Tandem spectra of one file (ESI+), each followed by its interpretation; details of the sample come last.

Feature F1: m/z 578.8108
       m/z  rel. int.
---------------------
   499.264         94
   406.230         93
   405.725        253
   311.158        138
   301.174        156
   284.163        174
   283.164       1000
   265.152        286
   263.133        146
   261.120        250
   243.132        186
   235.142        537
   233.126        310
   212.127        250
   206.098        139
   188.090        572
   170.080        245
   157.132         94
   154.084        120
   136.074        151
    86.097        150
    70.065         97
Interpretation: Fragments with one fitting formula: 70.065 C4H8N+. Elutes at 4.2 min.

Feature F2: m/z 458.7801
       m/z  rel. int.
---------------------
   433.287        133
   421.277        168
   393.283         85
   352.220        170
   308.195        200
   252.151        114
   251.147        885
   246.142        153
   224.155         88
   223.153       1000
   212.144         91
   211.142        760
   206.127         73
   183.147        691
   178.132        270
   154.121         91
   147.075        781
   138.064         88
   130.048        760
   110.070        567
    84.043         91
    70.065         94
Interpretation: Fragments with one fitting formula: 84.043 C4H6NO+, 70.065 C4H8N+. Elutes at 4.2 min.

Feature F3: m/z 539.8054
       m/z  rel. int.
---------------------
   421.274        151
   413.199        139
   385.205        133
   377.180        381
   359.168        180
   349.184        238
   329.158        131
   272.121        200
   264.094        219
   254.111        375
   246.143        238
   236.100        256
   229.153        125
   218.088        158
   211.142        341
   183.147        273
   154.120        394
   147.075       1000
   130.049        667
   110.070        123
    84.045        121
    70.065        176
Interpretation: Fragments with one fitting formula: 130.049 C5H8NO3+, 84.045 C4H6NO+, 70.065 C4H8N+. Elutes at 4.2 min.

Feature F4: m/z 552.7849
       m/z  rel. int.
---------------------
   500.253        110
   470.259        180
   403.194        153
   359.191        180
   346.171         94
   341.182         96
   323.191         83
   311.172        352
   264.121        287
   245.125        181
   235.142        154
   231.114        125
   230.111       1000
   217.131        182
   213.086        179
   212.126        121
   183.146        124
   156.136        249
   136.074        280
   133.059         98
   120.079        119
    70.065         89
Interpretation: Fragments with one fitting formula: 70.065 C4H8N+. Elutes at 4.2 min.

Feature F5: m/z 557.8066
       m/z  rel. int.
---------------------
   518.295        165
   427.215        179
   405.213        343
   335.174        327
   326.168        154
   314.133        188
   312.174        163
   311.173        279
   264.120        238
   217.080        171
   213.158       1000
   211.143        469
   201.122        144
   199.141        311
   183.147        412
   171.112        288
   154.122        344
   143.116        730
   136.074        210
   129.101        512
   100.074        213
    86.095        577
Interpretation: Fragments with one fitting formula: 86.095 C5H12N+. Elutes at 4.2 min.

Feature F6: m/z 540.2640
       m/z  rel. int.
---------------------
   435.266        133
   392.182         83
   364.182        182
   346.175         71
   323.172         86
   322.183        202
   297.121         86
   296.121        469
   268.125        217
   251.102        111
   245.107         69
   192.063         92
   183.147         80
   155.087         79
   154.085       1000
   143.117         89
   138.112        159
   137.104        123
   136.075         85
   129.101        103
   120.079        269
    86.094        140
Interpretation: Tentative composition C23H42NO13+. This ion alone may not settle the call. Elutes at 4.3 min.

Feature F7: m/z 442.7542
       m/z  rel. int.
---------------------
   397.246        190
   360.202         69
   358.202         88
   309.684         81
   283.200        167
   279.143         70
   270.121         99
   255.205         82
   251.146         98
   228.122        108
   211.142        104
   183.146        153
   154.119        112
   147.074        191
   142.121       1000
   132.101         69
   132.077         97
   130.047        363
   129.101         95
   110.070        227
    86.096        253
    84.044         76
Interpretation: Fragments with one fitting formula: 110.070 C5H8N3+, 86.096 C5H12N+, 84.044 C4H6NO+. Elutes at 4.3 min.

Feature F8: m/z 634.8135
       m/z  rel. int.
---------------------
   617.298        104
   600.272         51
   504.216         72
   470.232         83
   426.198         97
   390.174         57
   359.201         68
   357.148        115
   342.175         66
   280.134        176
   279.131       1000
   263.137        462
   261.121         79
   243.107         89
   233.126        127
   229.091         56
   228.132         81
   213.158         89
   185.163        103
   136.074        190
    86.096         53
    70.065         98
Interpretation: Fragments with one fitting formula: 86.096 C5H12N+, 70.065 C4H8N+. Elutes at 4.4 min.

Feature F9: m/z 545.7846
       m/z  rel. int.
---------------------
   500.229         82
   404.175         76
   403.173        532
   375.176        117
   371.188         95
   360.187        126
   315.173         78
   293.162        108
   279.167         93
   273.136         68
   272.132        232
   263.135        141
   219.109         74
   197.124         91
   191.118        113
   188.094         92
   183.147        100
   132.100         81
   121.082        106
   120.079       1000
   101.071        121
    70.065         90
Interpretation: Fragments with one fitting formula: 101.071 C4H9N2O+, 70.065 C4H8N+. Elutes at 4.4 min.

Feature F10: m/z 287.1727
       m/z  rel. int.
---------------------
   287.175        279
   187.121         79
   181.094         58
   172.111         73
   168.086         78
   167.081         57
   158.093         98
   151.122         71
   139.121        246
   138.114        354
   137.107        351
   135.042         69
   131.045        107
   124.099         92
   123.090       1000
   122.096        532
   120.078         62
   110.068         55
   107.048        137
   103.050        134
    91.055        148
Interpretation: Fragments with one fitting formula: 151.122 C9H15N2+, 137.107 C8H13N2+, 122.096 C8H12N+, 103.050 C3H7N2O2+. Elutes at 4.4 min.

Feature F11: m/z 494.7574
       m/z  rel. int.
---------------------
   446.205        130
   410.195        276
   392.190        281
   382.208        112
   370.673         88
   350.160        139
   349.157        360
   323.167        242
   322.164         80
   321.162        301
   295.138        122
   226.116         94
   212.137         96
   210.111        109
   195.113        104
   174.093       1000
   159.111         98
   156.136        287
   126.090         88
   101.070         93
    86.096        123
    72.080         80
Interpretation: Fragments with one fitting formula: 101.070 C4H9N2O+, 86.096 C5H12N+, 72.080 C4H10N+. Elutes at 4.5 min.

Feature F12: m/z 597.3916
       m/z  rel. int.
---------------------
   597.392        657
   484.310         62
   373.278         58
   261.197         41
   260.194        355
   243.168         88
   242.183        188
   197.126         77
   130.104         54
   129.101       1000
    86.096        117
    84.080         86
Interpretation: Fragments with one fitting formula: 86.096 C5H12N+, 84.080 C5H10N+. Elutes at 4.5 min.

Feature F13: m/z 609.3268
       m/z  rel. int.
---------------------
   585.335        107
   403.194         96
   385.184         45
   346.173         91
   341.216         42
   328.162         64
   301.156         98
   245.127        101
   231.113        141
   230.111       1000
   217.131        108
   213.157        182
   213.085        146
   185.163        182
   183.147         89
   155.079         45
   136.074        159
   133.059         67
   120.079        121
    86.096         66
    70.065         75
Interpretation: Fragments with one fitting formula: 86.096 C5H12N+, 70.065 C4H8N+. Elutes at 4.5 min.

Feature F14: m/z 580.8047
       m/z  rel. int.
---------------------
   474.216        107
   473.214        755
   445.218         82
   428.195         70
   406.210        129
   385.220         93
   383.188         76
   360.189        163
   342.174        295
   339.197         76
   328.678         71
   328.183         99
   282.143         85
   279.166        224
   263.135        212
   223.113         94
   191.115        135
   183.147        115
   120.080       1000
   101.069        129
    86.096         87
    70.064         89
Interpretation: Fragments with one fitting formula: 86.096 C5H12N+, 70.064 C4H8N+. Elutes at 4.5 min.

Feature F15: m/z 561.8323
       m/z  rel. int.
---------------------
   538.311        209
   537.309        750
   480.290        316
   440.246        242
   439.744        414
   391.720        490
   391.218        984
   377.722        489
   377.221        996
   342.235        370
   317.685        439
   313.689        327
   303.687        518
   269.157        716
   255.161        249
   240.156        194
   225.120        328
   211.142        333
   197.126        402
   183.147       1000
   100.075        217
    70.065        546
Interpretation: Fragments with one fitting formula: 70.065 C4H8N+. Elutes at 4.5 min.

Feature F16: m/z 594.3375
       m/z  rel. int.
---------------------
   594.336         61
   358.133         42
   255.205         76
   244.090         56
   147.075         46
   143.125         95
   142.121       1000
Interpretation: Tentative composition C28H53NO10P+. This scan alone may not settle the call. Some main peaks are unassigned, so the spectrum may be mixed. Elutes at 4.6 min.

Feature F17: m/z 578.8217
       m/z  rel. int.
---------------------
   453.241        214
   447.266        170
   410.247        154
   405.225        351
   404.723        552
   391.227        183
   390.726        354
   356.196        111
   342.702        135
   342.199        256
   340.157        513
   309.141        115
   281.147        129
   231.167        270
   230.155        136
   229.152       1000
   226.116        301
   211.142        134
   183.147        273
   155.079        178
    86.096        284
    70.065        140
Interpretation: Fragments with one fitting formula: 86.096 C5H12N+, 70.065 C4H8N+. Elutes at 4.6 min.

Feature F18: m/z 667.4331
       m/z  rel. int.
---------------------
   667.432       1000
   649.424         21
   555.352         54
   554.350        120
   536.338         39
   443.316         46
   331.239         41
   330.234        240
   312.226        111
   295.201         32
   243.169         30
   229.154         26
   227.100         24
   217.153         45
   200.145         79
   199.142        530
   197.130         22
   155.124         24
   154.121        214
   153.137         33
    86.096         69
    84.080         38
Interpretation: Fragments with one fitting formula: 86.096 C5H12N+, 84.080 C5H10N+. Elutes at 4.6 min.

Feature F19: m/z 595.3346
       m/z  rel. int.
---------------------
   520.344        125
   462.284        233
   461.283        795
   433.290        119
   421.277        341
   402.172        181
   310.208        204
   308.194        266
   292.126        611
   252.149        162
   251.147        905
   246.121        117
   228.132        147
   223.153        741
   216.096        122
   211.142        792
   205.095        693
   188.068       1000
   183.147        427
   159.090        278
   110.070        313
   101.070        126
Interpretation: Fragments with one fitting formula: 101.070 C4H9N2O+. Elutes at 4.6 min.

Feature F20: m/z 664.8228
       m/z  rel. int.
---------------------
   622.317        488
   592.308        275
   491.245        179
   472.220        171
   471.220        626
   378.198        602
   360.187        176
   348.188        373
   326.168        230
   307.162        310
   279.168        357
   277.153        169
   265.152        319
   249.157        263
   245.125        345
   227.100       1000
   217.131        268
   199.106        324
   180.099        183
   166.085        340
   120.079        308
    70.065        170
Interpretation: Fragments with one fitting formula: 70.065 C4H8N+. Elutes at 4.6 min.

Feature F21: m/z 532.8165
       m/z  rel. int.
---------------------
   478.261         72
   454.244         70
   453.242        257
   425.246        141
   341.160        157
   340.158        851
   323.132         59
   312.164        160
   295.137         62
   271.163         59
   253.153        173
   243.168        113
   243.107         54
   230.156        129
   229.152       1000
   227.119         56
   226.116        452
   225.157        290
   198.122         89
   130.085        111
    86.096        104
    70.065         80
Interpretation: Fragments with one fitting formula: 86.096 C5H12N+, 70.065 C4H8N+. Elutes at 4.7 min.

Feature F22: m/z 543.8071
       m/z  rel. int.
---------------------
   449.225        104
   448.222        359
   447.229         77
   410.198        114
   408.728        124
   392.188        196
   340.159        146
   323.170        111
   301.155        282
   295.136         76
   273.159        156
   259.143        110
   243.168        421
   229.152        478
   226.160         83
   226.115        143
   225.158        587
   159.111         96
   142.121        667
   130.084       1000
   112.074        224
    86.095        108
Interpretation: Fragments with one fitting formula: 86.095 C5H12N+. Elutes at 4.7 min.

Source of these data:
Source given for the study: food metagenome
MS platform: maXis
This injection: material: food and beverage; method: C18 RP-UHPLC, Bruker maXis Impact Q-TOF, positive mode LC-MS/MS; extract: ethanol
Data set: Global Foodomics dataset 3500
